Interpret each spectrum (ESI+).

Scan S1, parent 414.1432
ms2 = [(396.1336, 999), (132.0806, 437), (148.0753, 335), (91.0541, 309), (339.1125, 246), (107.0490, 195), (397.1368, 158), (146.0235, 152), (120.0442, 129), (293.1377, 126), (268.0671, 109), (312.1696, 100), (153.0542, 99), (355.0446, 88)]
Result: C24H20N3O4+; most likely C24H19N3O4 as [M+H]+. No structure assigned. Retention 3.9 min.
Peaks:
  396.1336 C24H18N3O3+ loss of H2O
  339.1125 C22H15N2O2+ loss of C2H5NO2
  153.0542 C8H9O3+
  148.0753 C9H10NO+
  132.0806 C9H10N+
  120.0442 C7H6NO+
  107.0490 C7H7O+
  91.0541 C7H7+

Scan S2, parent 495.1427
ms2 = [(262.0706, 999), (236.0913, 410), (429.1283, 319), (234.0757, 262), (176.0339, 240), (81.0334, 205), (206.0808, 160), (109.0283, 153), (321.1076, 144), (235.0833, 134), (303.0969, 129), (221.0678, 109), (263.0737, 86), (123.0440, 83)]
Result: Reads as metal adduct ion. Retention 3.7 min.

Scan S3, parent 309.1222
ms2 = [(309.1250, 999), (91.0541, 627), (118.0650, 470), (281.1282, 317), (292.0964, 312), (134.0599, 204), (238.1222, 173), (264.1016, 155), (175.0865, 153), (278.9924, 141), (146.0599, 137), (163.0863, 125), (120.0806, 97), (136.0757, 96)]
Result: Tentative formulas, best first: C18H17N2O3+ 0.80. Top candidate: [M+H]+ of C18H16N2O3. If C18H17N2O3+: main product ions: 292.0964 C18H14NO3+, 281.1282 C17H17N2O2+, 264.1016 C17H14NO2+, 238.1222 C16H16NO+, 175.0865 C10H11N2O+, 163.0863 C9H11N2O+, 146.0599 C9H8NO+, 136.0757 C8H10NO+, 134.0599 C8H8NO+, 120.0806 C8H10N+, 118.0650 C8H8N+, 91.0541 C7H7+. Precursor loses NH3 to 292.0964, CO to 281.1282, CH3NO to 264.1016. Retention 3.6 min.

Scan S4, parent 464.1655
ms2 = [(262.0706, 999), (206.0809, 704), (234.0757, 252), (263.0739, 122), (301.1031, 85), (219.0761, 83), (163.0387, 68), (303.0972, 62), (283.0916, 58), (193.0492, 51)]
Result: [M+NH4]+ of C21H22N2O9, probably Trichodermamide C, COc1ccc2cc(N(C)C(=O)C3=NOC4C(O)C=CC(O)C4(O)C3)c(=O)oc2c1OC. Retention 3.3 min.
Peaks:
  303.0972 C15H15N2O5+
  301.1031 C12H17N2O7+
  283.0916 C12H15N2O6+
  262.0706 C13H12NO5+ (piece *C(=O)N(C)c1cc2ccc(OC)c(OC)c2oc1=O)
  234.0757 C12H12NO4+ (piece *N(C)c1cc2ccc(OC)c(OC)c2oc1=O)
  219.0761 C11H11N2O3+
  206.0809 C11H12NO3+
  193.0492 C10H9O4+
  163.0387 C9H7O3+
Chance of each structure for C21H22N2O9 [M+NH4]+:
  71% Trichodermamide C, COc1ccc2cc(N(C)C(=O)C3=NOC4C(O)C=CC(O)C4(O)C3)c(=O)oc2c1OC
  29% something else

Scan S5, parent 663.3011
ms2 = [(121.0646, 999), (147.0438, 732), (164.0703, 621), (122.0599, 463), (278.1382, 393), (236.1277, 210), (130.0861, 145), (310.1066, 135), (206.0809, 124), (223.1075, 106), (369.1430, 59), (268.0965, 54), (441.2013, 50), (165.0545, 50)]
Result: Tentative formulas, best first: C35H43N4O9+ 0.13. Fragments with one fitting formula: 130.0861 C6H12NO2+, 122.0599 C7H8NO+, 121.0646 C8H9O+. Retention 3.5 min.

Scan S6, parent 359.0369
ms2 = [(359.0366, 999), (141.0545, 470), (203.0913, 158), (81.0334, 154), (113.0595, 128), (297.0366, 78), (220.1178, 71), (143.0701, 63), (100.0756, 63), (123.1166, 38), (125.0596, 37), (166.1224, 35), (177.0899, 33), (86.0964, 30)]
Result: Tentative formulas, best first: C13H15N2O6S2+ 0.12. Fragments with one fitting formula: 143.0701 C7H11O3+, 141.0545 C7H9O3+, 125.0596 C7H9O2+, 123.1166 C9H15+, 113.0595 C6H9O2+, 100.0756 C5H10NO+, 86.0964 C5H12N+, 81.0334 C5H5O+. Retention 3.5 min.

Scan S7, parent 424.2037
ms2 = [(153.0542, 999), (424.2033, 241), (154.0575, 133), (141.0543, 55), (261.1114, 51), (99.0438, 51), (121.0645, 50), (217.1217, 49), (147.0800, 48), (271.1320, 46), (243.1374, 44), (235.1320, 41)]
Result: C22H31O8+; most likely C22H30O8 as [M+H]+. No structure assigned. The selected precursor is its M+1 isotope peak. Retention 3.9 min.

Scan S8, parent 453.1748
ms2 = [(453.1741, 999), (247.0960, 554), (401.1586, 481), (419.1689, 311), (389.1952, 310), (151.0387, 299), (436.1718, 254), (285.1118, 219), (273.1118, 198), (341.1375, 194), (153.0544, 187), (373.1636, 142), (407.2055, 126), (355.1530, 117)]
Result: Best ion formula, uncertain: C22H29O10+. Retention 3.8 min.
Peaks:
  453.1741 precursor
  436.1718 C22H28O9+•
  373.1636 C21H25O6+ loss of CH4O4
  355.1530 C21H23O5+ loss of CH6O5
  341.1375 C20H21O5+
  285.1118 C17H17O4+
  273.1118 C16H17O4+
  247.0960 C14H15O4+
  153.0544 C8H9O3+
  151.0387 C8H7O3+

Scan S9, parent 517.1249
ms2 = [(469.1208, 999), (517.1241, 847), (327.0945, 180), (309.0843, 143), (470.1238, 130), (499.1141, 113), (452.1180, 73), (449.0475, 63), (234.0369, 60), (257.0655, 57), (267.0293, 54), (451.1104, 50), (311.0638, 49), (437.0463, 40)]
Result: Precursor loses H2O to 499.1141, CH4S to 469.1208. Retention 3.5 min.

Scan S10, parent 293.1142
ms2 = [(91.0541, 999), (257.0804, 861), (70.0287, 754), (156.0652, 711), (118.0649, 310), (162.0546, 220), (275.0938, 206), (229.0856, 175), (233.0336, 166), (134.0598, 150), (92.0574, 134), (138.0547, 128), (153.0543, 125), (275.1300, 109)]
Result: Fragments with one fitting formula: 156.0652 C7H10NO3+, 153.0543 C8H9O3+, 138.0547 C7H8NO2+, 118.0649 C8H8N+, 91.0541 C7H7+, 70.0287 C3H4NO+. Retention 3.9 min.

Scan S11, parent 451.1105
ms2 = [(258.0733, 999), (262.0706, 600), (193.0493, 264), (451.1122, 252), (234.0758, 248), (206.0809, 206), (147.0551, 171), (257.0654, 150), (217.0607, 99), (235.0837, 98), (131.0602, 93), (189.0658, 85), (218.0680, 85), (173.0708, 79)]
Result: C21H20N2NaO8+; most likely C21H20N2O8 as [M+Na]+. No structure assigned. Likely class: Coumarins and derivatives. This ion alone may not settle the call. Retention 3.6 min.
Peaks:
  451.1122 precursor
  262.0706 C13H12NO5+
  258.0733 C12H13NNaO4+
  257.0654 C11H13O7+
  235.0837 C13H12N2NaO+
  234.0758 C12H12NO4+
  217.0607 C11H9N2O3+
  206.0809 C11H12NO3+
  193.0493 C10H9O4+
  189.0658 C10H9N2O2+
  173.0708 C10H9N2O+
  147.0551 C8H7N2O+
  131.0602 C8H7N2+

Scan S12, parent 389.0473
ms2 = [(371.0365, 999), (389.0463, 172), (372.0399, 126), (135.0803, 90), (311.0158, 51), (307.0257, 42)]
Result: Best ion formula, uncertain: C16H14NaO10+. Retention 3.6 min.
Peaks:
  389.0463 precursor
  371.0365 C16H12NaO9+ loss of H2O
  311.0158 C14H8NaO7+ loss of C2H6O3
  135.0803 C9H11O+

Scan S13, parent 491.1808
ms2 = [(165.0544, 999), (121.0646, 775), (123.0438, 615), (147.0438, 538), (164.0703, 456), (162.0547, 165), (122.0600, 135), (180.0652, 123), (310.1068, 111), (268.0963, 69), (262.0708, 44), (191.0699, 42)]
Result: Best ion formula, uncertain: C27H27N2O7+. Retention 3.3 min.
Peaks:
  310.1068 C18H16NO4+
  268.0963 C16H14NO3+
  262.0708 C13H12NO5+
  191.0699 C11H11O3+
  180.0652 C9H10NO3+
  165.0544 C9H9O3+
  164.0703 C9H10NO2+
  162.0547 C9H8NO2+
  147.0438 C9H7O2+
  123.0438 C7H7O2+
  122.0600 C7H8NO+
  121.0646 C8H9O+

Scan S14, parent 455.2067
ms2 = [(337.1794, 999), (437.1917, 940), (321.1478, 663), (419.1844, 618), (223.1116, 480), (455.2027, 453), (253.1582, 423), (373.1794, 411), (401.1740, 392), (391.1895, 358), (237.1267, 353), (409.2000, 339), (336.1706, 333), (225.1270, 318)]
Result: Best ion formula, uncertain: C26H31O7+. This ion alone may not settle the call. Retention 3.5 min.
Peaks:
  455.2027 precursor
  419.1844 C26H27O5+ loss of 2 H2O
  409.2000 C25H29O5+ loss of CH2O2
  401.1740 C26H25O4+ loss of 3 H2O
  391.1895 C25H27O4+ loss of CH2O2 + H2O
  373.1794 C25H25O3+ loss of CH6O4
  337.1794 C22H25O3+
  336.1706 C22H24O3+•
  321.1478 C21H21O3+
  253.1582 C18H21O+
  237.1267 C17H17O+
  225.1270 C16H17O+
  223.1116 C16H15O+

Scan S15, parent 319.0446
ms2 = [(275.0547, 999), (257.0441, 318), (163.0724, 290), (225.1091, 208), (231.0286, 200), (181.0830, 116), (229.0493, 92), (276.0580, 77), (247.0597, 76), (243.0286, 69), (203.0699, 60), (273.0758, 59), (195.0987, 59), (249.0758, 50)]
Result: Best ion formula, uncertain: C15H11O8+. Retention 3.4 min.
Peaks:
  275.0547 C14H11O6+ loss of CO2
  257.0441 C14H9O5+ loss of CH2O3
  247.0597 C13H11O5+ loss of C2O3
  243.0286 C13H7O5+ loss of C2H4O3
  231.0286 C12H7O5+ loss of C3H4O3
  229.0493 C13H9O4+ loss of C2H2O4
  203.0699 C12H11O3+

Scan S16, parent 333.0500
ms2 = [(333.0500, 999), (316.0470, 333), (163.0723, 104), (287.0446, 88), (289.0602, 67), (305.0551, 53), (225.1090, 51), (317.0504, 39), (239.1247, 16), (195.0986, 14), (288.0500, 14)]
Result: Precursor loses CO to 305.0551, CO2 to 289.0602, CH2O2 to 287.0446. Retention 3.6 min.

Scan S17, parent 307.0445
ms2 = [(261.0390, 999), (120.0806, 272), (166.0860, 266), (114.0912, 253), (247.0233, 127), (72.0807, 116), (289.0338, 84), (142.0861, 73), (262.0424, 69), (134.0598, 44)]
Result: Precursor loses CH2O2 to 261.0390, C2H4O2 to 247.0233. Fragments with one fitting formula: 72.0807 C4H10N+. Retention 3.8 min.

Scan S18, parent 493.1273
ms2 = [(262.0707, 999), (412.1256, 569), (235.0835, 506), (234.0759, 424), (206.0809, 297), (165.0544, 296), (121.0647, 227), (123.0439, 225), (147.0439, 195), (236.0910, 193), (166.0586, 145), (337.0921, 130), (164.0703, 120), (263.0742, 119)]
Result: Tentative formulas, best first: C22H25N2O9S+ 0.13. Fragments with one fitting formula: 123.0439 C7H7O2+, 121.0647 C8H9O+. Retention 3.4 min.

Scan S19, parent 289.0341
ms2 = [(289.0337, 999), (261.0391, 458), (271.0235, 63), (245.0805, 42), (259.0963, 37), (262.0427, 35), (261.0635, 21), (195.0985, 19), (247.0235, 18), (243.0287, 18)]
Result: C14H9O7+; most likely C14H8O7 as [M+H]+. No structure assigned. Retention 3.5 min.
Peaks:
  289.0337 precursor
  261.0391 C13H9O6+ loss of CO
  247.0235 C12H7O6+ loss of C2H2O
  243.0287 C13H7O5+ loss of CH2O2

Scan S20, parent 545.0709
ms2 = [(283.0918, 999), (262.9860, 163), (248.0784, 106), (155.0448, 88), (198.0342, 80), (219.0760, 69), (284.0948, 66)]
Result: [M+H]+ of C21H24N2O9S3; a weak lead is Outovirin C, COc1ccc(C2SSSC34CC5(O)C(O)C=CC(O)C5ON3C(=O)C2N(C)C4=O)c(O)c1OC or something close to it. Retention 3.8 min.
Peaks:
  283.0918 C12H15N2O6+
  262.9860 C8H7O8S+
  248.0784 C12H12N2O4+•
  219.0760 C11H11N2O3+
  155.0448 C6H7N2O3+
Chance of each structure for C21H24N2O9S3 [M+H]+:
  32% Outovirin C, COc1ccc(C2SSSC34CC5(O)C(O)C=CC(O)C5ON3C(=O)C2N(C)C4=O)c(O)c1OC
  68% something else

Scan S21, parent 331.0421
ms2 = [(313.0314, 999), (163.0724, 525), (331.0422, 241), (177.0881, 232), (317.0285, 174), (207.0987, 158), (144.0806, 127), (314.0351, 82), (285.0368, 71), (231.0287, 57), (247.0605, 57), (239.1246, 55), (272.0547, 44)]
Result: Best ion formula, uncertain: C14H12NaO8+. Retention 3.5 min.

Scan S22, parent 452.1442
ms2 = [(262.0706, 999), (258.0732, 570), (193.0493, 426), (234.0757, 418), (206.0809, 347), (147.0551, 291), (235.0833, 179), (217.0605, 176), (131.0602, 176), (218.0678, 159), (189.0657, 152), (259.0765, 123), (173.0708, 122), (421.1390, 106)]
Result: Best ion formula, uncertain: C23H22N3O7+. This ion alone may not settle the call. Retention 3.6 min.
Peaks:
  262.0706 C13H12NO5+
  258.0732 C11H14O7+•
  235.0833 C12H13NO4+•
  234.0757 C12H12NO4+
  218.0678 C11H10N2O3+•
  217.0605 C11H9N2O3+
  206.0809 C11H12NO3+
  193.0493 C10H9O4+
  189.0657 C10H9N2O2+
  173.0708 C10H9N2O+
  147.0551 C8H7N2O+
  131.0602 C8H7N2+

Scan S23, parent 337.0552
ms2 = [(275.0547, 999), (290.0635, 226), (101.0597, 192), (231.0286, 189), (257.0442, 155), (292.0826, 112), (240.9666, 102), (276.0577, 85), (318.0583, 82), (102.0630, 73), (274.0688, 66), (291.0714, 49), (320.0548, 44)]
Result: Best ion formula, uncertain: C15H13O9+. This ion alone may not settle the call. Retention 3.4 min.
Peaks:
  275.0547 C14H11O6+ loss of CH2O3
  257.0442 C14H9O5+ loss of CH4O4
  231.0286 C12H7O5+

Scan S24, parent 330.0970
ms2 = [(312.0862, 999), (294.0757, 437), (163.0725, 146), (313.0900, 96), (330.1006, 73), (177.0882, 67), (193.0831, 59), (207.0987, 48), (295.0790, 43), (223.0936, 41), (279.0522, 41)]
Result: Tentative formulas, best first: C17H16NO6+ 0.86; C12H21NNaO6S+ 0.10. Top candidate: [M+H]+ of C17H15NO6. If C17H16NO6+: main product ions: 312.0862 C17H14NO5+, 294.0757 C17H12NO4+. Precursor loses H2O to 312.0862, 2 H2O to 294.0757. Retention 3.6 min.

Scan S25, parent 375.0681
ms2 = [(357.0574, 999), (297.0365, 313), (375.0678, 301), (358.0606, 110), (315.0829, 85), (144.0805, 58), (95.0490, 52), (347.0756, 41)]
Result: Best ion formula, uncertain: C16H16NaO9+. Retention 3.5 min.
Peaks:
  375.0678 precursor
  357.0574 C16H14NaO8+ loss of H2O
  297.0365 C14H10NaO6+ loss of C2H6O3
  95.0490 C6H7O+

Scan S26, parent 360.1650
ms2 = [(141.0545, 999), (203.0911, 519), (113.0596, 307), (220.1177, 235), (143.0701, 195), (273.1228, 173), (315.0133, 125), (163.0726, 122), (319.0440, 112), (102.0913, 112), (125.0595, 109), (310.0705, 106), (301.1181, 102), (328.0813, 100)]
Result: Best ion formula, uncertain: C16H26NO8+. This ion alone may not settle the call. Retention 3.6 min.
Peaks:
  220.1177 C9H18NO5+
  203.0911 C9H15O5+
  143.0701 C7H11O3+
  141.0545 C7H9O3+
  125.0595 C7H9O2+
  113.0596 C6H9O2+
  102.0913 C5H12NO+

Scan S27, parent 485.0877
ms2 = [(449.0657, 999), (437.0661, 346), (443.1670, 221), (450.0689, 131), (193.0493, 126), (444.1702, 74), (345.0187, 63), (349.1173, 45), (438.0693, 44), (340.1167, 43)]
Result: Best ion formula, uncertain: C22H18ClF4N2O4+. Retention 3.6 min.
Peaks:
  449.0657 C22H14ClF4N2O2+ loss of 2 H2O
  437.0661 C21H14ClF4N2O2+ loss of CH4O2
  193.0493 C10H9O4+
Chance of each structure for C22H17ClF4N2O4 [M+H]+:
  14% O=C(CC(CO)(CO)C(F)(F)F)c1cc(-c2ccc(Cl)cc2)nn(-c2cccc(F)c2)c1=O
  86% something else

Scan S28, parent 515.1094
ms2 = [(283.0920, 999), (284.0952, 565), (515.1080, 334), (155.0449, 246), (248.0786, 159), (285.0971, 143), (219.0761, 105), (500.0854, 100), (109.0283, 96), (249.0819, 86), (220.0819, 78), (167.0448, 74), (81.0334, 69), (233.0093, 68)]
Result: Tentative formulas, best first: C15H23N4O16+ 0.09. Fragments with one fitting formula: 155.0449 C6H7N2O3+, 109.0283 C6H5O2+, 81.0334 C5H5O+. Retention 3.4 min.

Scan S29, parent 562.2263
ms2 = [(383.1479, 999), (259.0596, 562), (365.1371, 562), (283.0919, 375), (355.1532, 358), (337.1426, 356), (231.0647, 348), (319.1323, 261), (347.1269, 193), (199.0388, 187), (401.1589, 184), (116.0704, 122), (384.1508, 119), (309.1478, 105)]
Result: Best ion formula, uncertain: C28H36NO11+. Retention 3.9 min.
Peaks:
  401.1589 C22H25O7+
  383.1479 C22H23O6+
  365.1371 C22H21O5+
  355.1532 C21H23O5+
  337.1426 C21H21O4+
  319.1323 C21H19O3+
  309.1478 C20H21O3+
  259.0596 C14H11O5+
  231.0647 C13H11O4+
  199.0388 C12H7O3+

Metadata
Study organism: Alternaria
Mass spectrometer: Q Exactive
Preparation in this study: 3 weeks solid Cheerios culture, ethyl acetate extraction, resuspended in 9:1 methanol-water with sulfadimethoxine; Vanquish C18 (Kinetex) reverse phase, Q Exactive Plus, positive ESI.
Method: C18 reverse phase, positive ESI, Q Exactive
Material: fungal culture extract
Time: 3 weeks
Extract: ethyl acetate
Study: Chemical and Genetic Fungal Diversity
Repository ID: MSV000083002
